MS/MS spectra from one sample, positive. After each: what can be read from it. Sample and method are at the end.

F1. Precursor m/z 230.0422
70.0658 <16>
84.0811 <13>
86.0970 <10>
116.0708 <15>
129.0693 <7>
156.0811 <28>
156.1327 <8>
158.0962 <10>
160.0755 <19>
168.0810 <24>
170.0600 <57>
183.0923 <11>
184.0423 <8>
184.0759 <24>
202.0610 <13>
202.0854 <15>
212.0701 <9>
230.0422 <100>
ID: Low-mass fragments fit 116.0708 C5H10NO2+, 70.0658 C4H8N+. Often a marker: 70.0658 (proline immonium); isomers are possible. It comes off at 1.4 min.

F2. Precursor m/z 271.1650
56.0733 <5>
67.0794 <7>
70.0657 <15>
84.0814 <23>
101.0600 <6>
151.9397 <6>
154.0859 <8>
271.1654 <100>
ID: Tentative composition C13H23N2O4+. This scan alone may not settle the call. Confidence 0.72. It comes off at 1.4 min.
Assigned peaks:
  271.1654 C13H23N2O4+ precursor
  154.0859 C8H12NO2+
  101.0600 C5H9O2+
  84.0814 C5H10N+
  70.0657 C4H8N+

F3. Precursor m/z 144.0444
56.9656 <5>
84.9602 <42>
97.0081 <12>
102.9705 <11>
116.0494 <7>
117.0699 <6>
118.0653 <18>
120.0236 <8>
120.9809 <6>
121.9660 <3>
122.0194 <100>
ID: Tentative composition C9H6NO+. This scan alone may not settle the call. Much of the strong signal is not assigned to this ion. It comes off at 1.4 min.

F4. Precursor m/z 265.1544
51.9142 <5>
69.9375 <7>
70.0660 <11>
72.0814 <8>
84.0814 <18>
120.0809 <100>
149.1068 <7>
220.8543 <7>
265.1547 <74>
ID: [M+H]+ of C14H20N2O3; a weak lead is CC(C)C(NC(=O)CNCc1ccccc1)C(=O)O or something close to it. Likely class: Carboxylic acids and derivatives. Confidence 0.58. It comes off at 1.4 min.
Assigned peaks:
  265.1547 C14H21N2O3+ precursor
  149.1068 C9H13N2+
  120.0809 C8H10N+
  84.0814 C5H10N+
  72.0814 C4H10N+
  70.0660 C4H8N+
Ranked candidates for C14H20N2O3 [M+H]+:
  CC(C)C(NC(=O)CNCc1ccccc1)C(=O)O 58%
  Phenylalanylvaline, CC(C)C(NC(=O)C(N)Cc1ccccc1)C(=O)O 17%
  not listed 25%

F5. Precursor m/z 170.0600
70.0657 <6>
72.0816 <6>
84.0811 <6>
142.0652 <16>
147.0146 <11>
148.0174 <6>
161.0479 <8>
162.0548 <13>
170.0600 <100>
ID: Ion formula C11H8NO+; adduct and structure open. This scan alone may not settle the call. It comes off at 1.5 min.

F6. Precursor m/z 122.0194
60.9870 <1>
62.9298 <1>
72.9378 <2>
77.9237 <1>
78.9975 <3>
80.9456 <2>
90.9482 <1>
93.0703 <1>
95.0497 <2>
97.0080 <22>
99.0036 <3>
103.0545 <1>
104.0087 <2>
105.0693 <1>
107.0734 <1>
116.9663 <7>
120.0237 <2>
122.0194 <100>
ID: No confident match or formula. It comes off at 1.6 min.

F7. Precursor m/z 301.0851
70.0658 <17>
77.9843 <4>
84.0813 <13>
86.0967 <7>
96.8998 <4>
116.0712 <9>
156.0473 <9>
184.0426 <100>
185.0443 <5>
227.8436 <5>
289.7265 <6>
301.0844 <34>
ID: Tentative composition C12H17N2O5S+. Confidence 0.79. It comes off at 1.6 min.
Assigned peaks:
  301.0844 C12H17N2O5S+ precursor
  184.0426 C8H10NO2S+
  156.0473 C7H10NOS+
  116.0712 C5H10NO2+
  86.0967 C5H12N+
  84.0813 C5H10N+
  70.0658 C4H8N+

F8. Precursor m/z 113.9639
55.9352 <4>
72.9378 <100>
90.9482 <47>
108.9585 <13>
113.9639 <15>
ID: Probably not a sample metabolite as such: iron adduct ion, FeC2H4NO+. Confidence 0.97. It comes off at 1.6 min.

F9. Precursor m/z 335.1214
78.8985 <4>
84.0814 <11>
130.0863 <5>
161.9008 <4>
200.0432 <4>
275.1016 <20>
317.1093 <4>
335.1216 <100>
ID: Likely formula C14H20N2O6 ([M+Na]+, ion C14H20N2NaO6+). Another ion of the same compound would help confirm this. Confidence 0.70. It comes off at 1.6 min.
Assigned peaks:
  335.1216 C14H20N2NaO6+ precursor
  275.1016 C12H16N2NaO4+
  200.0432 C7H8N2O5+•
  130.0863 C6H12NO2+
  84.0814 C5H10N+

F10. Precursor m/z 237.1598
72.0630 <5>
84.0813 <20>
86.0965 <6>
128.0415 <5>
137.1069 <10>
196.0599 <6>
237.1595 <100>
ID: Tentative composition C13H21N2O2+. Confidence 0.52. It comes off at 1.6 min.
Assigned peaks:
  237.1595 C13H21N2O2+ precursor
  137.1069 C8H13N2+
  86.0965 C5H12N+
  84.0813 C5H10N+

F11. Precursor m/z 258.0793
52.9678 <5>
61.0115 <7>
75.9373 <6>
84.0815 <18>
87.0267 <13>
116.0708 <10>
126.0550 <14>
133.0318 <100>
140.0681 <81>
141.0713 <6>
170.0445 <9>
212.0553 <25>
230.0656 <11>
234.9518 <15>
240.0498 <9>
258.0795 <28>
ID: Low-mass fragments fit 116.0708 C5H10NO2+, 84.0815 C5H10N+. Often a marker: 84.0815 (lysine or pipecolate immonium); isomers are possible. It comes off at 1.7 min.

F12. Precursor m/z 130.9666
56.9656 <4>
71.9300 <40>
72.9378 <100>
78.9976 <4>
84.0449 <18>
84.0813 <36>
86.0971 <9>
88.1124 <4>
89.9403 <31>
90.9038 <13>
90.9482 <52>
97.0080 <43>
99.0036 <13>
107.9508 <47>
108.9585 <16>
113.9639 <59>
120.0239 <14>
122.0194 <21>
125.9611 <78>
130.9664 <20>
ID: Likely inorganic or metal-containing ion. Confidence 0.80. It comes off at 1.7 min.

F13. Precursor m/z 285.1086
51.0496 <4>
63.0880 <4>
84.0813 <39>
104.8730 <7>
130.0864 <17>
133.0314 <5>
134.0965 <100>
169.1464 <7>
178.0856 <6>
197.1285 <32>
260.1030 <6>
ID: Low-mass fragments fit 130.0864 C6H12NO2+, 84.0813 C5H10N+. Often a marker: 84.0813 (lysine or pipecolate immonium); isomers are possible. Ranked ion formulas (unconfirmed): C12H17N2O6+, score 0.16. It comes off at 1.7 min.

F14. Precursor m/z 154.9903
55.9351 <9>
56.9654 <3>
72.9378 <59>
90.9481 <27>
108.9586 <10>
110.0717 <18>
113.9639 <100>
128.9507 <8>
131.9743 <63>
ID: Likely inorganic or metal-containing ion. Confidence 0.80. It comes off at 1.8 min.

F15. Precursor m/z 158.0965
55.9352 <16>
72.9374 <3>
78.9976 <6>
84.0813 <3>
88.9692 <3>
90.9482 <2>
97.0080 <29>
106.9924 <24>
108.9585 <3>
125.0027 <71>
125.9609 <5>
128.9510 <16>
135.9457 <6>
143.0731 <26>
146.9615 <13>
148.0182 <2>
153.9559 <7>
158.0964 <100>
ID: Ion formula C11H12N+; adduct and structure open. Possibly formed in the source. Much of the strong signal is not assigned to this ion. It comes off at 1.8 min.

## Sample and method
Sample origin: Rattus norvegicus
Instrument: Q Exactive
Study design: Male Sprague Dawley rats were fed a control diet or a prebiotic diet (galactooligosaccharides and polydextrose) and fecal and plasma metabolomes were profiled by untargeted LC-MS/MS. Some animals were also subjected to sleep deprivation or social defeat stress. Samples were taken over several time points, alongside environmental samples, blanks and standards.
Extract: methanol-water methanol-water (1:1)
Treatment: prebiotic diet (GOS and polydextrose)
Material: feces
Latitude and longitude as deposited: 42.06 N, 87.67 W
Time: time point 1
Strain: Sprague Dawley
Method: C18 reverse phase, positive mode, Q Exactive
Dataset: ONR Primary - Stool and Plasma
Tags: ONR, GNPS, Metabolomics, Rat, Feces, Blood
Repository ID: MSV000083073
